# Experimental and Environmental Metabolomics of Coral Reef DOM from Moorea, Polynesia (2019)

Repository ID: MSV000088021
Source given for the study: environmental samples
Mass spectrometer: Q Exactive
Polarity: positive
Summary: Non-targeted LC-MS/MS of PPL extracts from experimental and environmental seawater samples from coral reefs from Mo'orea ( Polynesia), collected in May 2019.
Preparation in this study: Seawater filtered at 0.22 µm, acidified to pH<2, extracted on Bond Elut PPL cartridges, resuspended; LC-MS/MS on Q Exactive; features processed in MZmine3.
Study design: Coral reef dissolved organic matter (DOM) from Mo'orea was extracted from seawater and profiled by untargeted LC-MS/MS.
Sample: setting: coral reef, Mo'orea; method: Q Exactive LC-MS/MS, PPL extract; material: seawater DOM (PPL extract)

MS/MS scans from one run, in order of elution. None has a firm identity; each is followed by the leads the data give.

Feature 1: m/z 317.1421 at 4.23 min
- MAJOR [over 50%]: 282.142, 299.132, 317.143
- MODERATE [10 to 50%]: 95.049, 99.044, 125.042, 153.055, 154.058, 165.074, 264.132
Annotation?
Precursor loses H2O to 299.132. By mass alone: 153.055 C8H9O3+, 99.044 C5H7O2+, 95.049 C6H7O+.

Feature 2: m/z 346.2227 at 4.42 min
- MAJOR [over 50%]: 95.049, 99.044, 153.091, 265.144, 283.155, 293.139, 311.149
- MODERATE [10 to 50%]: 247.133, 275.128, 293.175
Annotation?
Best ion formula, uncertain: C17H32NO6+.
Peak assignments: 95.049: C6H7O+; 99.044: C5H7O2+; 247.133: C15H19O3+; 265.144: C15H21O4+; 283.155: C15H23O5+; 293.175: C17H25O4+

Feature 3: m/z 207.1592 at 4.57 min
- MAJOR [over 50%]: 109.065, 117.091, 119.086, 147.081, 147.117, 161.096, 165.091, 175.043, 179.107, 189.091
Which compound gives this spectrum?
Best ion formula, uncertain: C10H23O4+. Some main peaks are unassigned, so the spectrum may be mixed.

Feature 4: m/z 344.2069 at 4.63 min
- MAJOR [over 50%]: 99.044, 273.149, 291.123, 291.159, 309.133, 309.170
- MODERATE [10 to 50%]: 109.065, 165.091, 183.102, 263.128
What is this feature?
C17H30NO6+; most likely C17H26O6 as [M+NH4]+. No structure assigned.
Peak assignments: 99.044: C5H7O2+; 109.065: C7H9O+; 183.102: C10H15O3+; 263.128: C15H19O4+; 273.149: C17H21O3+; 291.159: C17H23O4+; 309.170: C17H25O5+

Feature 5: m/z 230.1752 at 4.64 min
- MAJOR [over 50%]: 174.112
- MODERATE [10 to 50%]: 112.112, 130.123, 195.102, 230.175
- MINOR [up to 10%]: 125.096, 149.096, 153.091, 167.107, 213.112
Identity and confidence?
Likely Icaridin, CCC(C)OC(=O)N1CCCCC1CCO (C12H23NO3, [M+H]+). Class: Piperidines.
Structure candidates for C12H23NO3 [M+H]+, most likely first: Icaridin, CCC(C)OC(=O)N1CCCCC1CCO (0.81); other (0.19)
Peak assignments: 112.112: C7H14N+; 130.123: C7H16NO+ from *N1CCCCC1CCO; 167.107: C10H15O2+; 174.112: C8H16NO3+ from *OC(=O)N1CCCCC1CCO; 230.175: precursor

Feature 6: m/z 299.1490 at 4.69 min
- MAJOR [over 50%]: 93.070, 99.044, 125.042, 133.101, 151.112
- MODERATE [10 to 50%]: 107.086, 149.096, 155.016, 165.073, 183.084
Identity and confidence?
C15H23O6+; most likely C15H22O6 as [M+H]+. No structure assigned.
Peak assignments: 93.070: C7H9+; 99.044: C5H7O2+; 107.086: C8H11+; 151.112: C10H15O+

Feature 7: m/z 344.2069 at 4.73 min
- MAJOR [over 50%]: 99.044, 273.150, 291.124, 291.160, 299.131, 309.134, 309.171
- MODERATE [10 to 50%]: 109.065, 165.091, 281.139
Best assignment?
C17H30NO6+; most likely C17H26O6 as [M+NH4]+. No structure assigned.
Peak assignments: 99.044: C5H7O2+; 109.065: C7H9O+; 273.150: C17H21O3+; 281.139: C15H21O5+; 291.160: C17H23O4+; 309.171: C17H25O5+

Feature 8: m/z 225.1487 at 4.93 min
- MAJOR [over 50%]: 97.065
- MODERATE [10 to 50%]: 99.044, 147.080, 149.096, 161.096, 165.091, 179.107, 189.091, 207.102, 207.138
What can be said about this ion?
C13H21O3+; most likely C13H20O3 as [M+H]+. No structure assigned.
Peak assignments: 97.065: C6H9O+; 99.044: C5H7O2+; 147.080: C10H11O+; 161.096: C11H13O+; 179.107: C11H15O2+; 207.138: C13H19O2+
